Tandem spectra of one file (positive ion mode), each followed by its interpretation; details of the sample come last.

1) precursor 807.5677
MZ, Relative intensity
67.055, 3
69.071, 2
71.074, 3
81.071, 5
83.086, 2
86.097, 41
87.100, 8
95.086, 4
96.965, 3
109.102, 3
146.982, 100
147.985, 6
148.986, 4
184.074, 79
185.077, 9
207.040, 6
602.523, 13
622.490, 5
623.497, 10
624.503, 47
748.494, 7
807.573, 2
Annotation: Tentative composition C45H80N2O8P+. This ion alone may not settle the call. (p = 0.72). Observed at 591 s. Energy setting: 27.5.
Fragment ions: 807.573 = C45H80N2O8P+ (precursor); 748.494 = C42H71NO8P+ loss of C3H9N; 207.040 = C9H7N2O4+; 184.074 = C5H15NO4P+; 95.086 = C7H11+; 86.097 = C5H12N+; 81.071 = C6H9+

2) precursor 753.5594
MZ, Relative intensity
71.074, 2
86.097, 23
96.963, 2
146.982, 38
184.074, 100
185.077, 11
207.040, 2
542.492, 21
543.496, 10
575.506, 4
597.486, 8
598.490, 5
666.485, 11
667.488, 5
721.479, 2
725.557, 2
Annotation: Reads as multiply charged ion. This ion alone may not settle the call. (p = 0.90). Observed at 588 s. Energy setting: 27.5.

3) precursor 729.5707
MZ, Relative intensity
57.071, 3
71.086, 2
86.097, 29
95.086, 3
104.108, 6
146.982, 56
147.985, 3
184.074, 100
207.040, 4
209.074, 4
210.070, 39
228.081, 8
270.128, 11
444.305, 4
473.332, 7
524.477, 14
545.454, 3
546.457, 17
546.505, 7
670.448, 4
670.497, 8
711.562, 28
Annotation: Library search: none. Formula: undetermined. By mass alone: 104.108 C5H14NO+, 86.097 C5H12N+. The spectrum may be mixed. Observed at 589 s. Energy setting: 27.5.

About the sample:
Sample origin: Homo sapiens
Acquired on: Thermo Q Exactive Orbitrap
Extract: acetonitrile phase (polar lipids)
Clinical group: healthy
Material: adipose tissue
Run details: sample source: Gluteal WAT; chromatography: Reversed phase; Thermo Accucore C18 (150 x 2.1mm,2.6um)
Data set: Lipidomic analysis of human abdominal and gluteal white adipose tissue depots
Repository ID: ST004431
